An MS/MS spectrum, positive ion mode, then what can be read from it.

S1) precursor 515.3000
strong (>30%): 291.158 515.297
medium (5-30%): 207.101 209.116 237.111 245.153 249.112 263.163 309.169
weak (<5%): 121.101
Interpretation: Likely formula C30H42O7 ([M+H]+, ion C30H43O7+). Confidence 0.85. Elutes at 664 s.
Peak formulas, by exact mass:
- 515.297: C30H43O7+ precursor
- 309.169: C17H25O5+
- 291.158: C17H23O4+
- 263.163: C16H23O3+
- 249.112: C14H17O4+
- 245.153: C16H21O2+
- 237.111: C13H17O4+
- 209.116: C12H17O3+
- 207.101: C12H15O3+
Chance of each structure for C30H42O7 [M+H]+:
- 0.23 Cucurbitacin I, CC(C)(O)C=CC(=O)C(C)(O)C1C(O)CC2(C)C3CC=C4C(C=C(O)C(=O)C4(C)C)C3(C)C(=O)CC12C
- 0.77 other
